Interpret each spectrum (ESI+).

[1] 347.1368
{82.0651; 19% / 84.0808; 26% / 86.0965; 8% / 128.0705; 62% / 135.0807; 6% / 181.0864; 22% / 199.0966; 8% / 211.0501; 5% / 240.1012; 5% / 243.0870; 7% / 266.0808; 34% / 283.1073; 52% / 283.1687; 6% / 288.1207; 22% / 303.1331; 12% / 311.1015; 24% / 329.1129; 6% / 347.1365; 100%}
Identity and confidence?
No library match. Formula: undetermined. Small ions: 135.0807 C9H11O+, 86.0965 C5H12N+, 84.0808 C5H10N+, 82.0651 C5H8N+. Often a marker: 84.0808 (lysine or pipecolate immonium); isomers are possible. RT 3.3 min.

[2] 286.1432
{93.0700; 2% / 107.0491; 23% <C7H7O+ hydroxybenzyl> / 121.0648; 100% <C8H9O+ (piece *CCc1ccc(O)cc1)> / 122.0682; 4% / 138.0913; 36% <C8H12NO+ (piece *NCCc1ccc(O)cc1)> / 241.1951; 1% / 286.1433; 15% <C17H20NO3+ (precursor)>}
Which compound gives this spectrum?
Likely 3-(4-hydroxyphenyl)-N-[2-(4-hydroxyphenyl)ethyl]propanamide, O=C(CCc1ccc(O)cc1)NCCc1ccc(O)cc1 (C17H19NO3, [M+H]+). RT 3.3 min.
Structure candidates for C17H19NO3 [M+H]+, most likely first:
- 0.72 3-(4-hydroxyphenyl)-N-[2-(4-hydroxyphenyl)ethyl]propanamide, O=C(CCc1ccc(O)cc1)NCCc1ccc(O)cc1
- 0.28 not listed

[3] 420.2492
{70.0654; 2% <C4H8N+> / 84.0807; 2% <C5H10N+> / 86.0965; 5% <C5H12N+> / 89.0598; 4% / 99.0438; 2% <C5H7O2+> / 108.0808; 5% <C7H10N+> / 110.0711; 1% <C5H8N3+> / 126.0913; 2% <C7H12NO+> / 150.0916; 2% <C9H12NO+> / 168.1021; 18% <C9H14NO2+> / 194.1043; 4% <C10H14N2O2+•> / 259.1438; 5% <C15H19N2O2+> / 277.1537; 18% <C15H21N2O3+> / 278.1597; 1% / 294.1567; 1% / 295.1640; 14% <C15H23N2O4+> / 303.1677; 2% / 420.2495; 100% <C22H34N3O5+ (precursor)>}
What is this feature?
Best ion formula, uncertain: C22H34N3O5+. This scan alone may not settle the call. RT 3.3 min.

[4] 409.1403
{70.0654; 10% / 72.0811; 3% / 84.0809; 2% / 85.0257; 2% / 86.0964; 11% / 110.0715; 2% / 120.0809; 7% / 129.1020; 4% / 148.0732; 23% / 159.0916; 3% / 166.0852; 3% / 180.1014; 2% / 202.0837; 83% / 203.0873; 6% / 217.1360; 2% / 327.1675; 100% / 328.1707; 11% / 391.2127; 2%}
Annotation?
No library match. Formula: undetermined. Small ions: 120.0809 C8H10N+, 86.0964 C5H12N+, 70.0654 C4H8N+. RT 3.3 min.

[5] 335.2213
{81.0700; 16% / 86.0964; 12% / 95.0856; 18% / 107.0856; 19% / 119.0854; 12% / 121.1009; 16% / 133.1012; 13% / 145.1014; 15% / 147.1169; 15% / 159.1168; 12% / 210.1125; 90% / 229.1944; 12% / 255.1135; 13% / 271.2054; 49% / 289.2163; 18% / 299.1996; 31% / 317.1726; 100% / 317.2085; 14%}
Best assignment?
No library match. Formula: undetermined. Neutral losses: 2 H2O to 299.1996, CH2O2 to 289.2163, CH2O2 + H2O to 271.2054. Small ions: 159.1168 C12H15+, 147.1169 C11H15+, 145.1014 C11H13+, 133.1012 C10H13+, 121.1009 C9H13+, 119.0854 C9H11+, 107.0856 C8H11+, 95.0856 C7H11+, 86.0964 C5H12N+, 81.0700 C6H9+. RT 3.3 min.

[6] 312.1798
{107.0854; 3% / 120.0809; 8% / 126.0914; 3% / 145.0650; 4% / 163.0750; 3% / 186.1037; 7% / 187.1108; 3% / 199.1118; 15% <C14H15O+> / 213.1271; 13% <C15H17O+ (CH9NO4 lost)> / 229.1218; 7% <C15H17O2+ (CH9NO3 lost)> / 241.1227; 15% <C16H17O2+ (H9NO3 lost)> / 247.1330; 22% <C15H19O3+ (CH7NO2 lost)> / 249.0909; 20% / 259.1326; 100% <C16H19O3+ (2 H2O + NH3 lost)> / 259.1604; 4% / 260.1363; 4% / 277.1430; 82% <C16H21O4+ (H2O + NH3 lost)> / 278.1463; 8%}
What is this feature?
Best ion formula, uncertain: C16H26NO5+. RT 3.3 min.

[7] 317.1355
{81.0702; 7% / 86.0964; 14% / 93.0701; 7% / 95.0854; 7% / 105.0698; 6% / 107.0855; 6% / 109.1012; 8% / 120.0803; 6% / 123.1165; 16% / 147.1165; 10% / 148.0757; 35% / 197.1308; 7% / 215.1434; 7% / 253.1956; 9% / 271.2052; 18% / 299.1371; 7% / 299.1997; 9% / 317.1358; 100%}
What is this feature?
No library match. Formula: undetermined. Small ions: 147.1165 C11H15+, 123.1165 C9H15+, 120.0803 C8H10N+, 109.1012 C8H13+, 107.0855 C8H11+, 105.0698 C8H9+, 95.0854 C7H11+, 93.0701 C7H9+, 86.0964 C5H12N+, 81.0702 C6H9+. Often a marker: 120.0803 (phenylalanine immonium), 86.0964 (leucine or isoleucine immonium); isomers are possible. RT 3.3 min.

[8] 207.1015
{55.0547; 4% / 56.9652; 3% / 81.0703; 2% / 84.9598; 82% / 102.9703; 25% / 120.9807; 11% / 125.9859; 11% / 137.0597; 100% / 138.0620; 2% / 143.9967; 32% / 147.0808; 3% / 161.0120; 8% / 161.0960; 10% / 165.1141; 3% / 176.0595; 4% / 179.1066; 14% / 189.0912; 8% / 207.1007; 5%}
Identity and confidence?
Composition C12H15O3+; not identified further. This scan alone may not settle the call. Some main peaks are unassigned, so the spectrum may be mixed. RT 3.3 min.

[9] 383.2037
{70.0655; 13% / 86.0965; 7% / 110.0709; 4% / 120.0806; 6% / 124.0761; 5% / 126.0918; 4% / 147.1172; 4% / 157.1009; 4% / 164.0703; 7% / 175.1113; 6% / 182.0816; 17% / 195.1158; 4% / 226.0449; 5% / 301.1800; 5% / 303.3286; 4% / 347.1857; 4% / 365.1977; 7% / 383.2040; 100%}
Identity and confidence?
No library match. Formula: undetermined. Small ions: 157.1009 C12H13+, 147.1172 C11H15+, 126.0918 C7H12NO+, 124.0761 C7H10NO+, 120.0806 C8H10N+, 110.0709 C5H8N3+, 86.0965 C5H12N+, 70.0655 C4H8N+. Often a marker: 120.0806 (phenylalanine immonium), 110.0709 (histidine immonium), 86.0965 (leucine or isoleucine immonium); isomers are possible. RT 3.3 min.

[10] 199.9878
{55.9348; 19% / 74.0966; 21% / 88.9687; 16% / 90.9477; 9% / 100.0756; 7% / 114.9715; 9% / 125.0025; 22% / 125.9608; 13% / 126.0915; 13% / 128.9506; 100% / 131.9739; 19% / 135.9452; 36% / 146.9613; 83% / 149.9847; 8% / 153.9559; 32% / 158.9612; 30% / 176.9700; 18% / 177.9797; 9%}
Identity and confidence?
Reads as inorganic or metal-containing ion. RT 3.3 min.

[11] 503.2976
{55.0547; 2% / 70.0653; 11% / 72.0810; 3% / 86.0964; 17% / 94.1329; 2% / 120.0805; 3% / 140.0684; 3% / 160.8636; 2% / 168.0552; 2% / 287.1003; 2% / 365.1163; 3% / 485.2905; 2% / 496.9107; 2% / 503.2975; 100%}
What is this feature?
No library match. Formula: undetermined. Small ions: 168.0552 C10H6N3+, 120.0805 C8H10N+, 86.0964 C5H12N+, 72.0810 C4H10N+, 70.0653 C4H8N+, 55.0547 C4H7+. Often a marker: 120.0805 (phenylalanine immonium), 86.0964 (leucine or isoleucine immonium), 70.0653 (proline immonium); isomers are possible. RT 3.3 min.

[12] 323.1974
{59.0495; 3% / 95.0854; 6% <C7H11+> / 108.0808; 65% <C7H10N+> / 109.0843; 2% / 120.0808; 2% / 124.0757; 5% <C7H10NO+> / 138.0914; 11% <C8H12NO+> / 150.0916; 7% <C9H12NO+> / 156.1023; 9% <C8H14NO2+> / 166.0865; 20% <C9H12NO2+> / 168.1020; 100% <C9H14NO2+> / 169.1048; 4% / 180.1019; 63% <C10H14NO2+> / 181.1047; 4% / 198.1130; 2% / 245.1652; 12% <C15H21N2O+ (C2H6O3 lost)> / 269.1903; 1% / 305.1852; 20% <C17H25N2O3+ (H2O lost)>}
Identity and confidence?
Best ion formula, uncertain: C17H27N2O4+. RT 3.4 min.

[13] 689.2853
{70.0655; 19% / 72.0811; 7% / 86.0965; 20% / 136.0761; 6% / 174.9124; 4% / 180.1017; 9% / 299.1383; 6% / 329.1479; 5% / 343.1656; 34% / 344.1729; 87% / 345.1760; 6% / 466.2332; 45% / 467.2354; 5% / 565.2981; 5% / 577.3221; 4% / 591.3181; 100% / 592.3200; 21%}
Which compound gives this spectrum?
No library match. Formula: undetermined. Small ions: 136.0761 C8H10NO+, 86.0965 C5H12N+, 72.0811 C4H10N+, 70.0655 C4H8N+. Often a marker: 86.0965 (leucine or isoleucine immonium), 70.0655 (proline immonium); isomers are possible. RT 3.4 min.

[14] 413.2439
{70.0654; 19% <C4H8N+> / 72.0810; 29% <C4H10N+> / 81.0702; 7% <C6H9+> / 84.0808; 5% <C5H10N+> / 86.0965; 20% <C5H12N+> / 95.0853; 6% <C7H11+> / 109.1013; 7% <C8H13+> / 120.0807; 62% <C8H10N+> / 122.0965; 17% <C8H12N+> / 164.1067; 6% <C10H14NO+> / 182.1175; 100% <C10H16NO2+> / 219.1497; 35% <C13H19N2O+> / 220.1527; 6% / 247.1440; 7% <C14H19N2O2+> / 247.1810; 30% <C15H23N2O+> / 307.2011; 67% <C17H27N2O3+> / 377.2846; 11% / 395.2935; 15%}
Best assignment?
Best ion formula, uncertain: C24H33N2O4+. This scan alone may not settle the call. RT 3.4 min.

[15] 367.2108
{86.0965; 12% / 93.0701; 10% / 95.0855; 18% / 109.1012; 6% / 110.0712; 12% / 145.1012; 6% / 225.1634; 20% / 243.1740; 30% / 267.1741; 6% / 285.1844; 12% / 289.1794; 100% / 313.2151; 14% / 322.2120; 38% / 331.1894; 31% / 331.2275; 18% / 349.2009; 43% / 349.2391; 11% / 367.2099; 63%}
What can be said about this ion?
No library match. Formula: undetermined. Neutral losses: H2O to 349.2009, 2 H2O to 331.1894. Small ions: 145.1012 C11H13+, 110.0712 C5H8N3+, 109.1012 C8H13+, 95.0855 C7H11+, 93.0701 C7H9+, 86.0965 C5H12N+. RT 3.4 min.

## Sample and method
Sample origin: Rattus norvegicus
Mass spectrometer: maXis
Study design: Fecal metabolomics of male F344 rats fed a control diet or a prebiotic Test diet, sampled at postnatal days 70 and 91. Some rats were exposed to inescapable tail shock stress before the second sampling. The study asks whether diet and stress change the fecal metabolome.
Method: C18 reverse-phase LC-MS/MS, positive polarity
Material: feces
Study: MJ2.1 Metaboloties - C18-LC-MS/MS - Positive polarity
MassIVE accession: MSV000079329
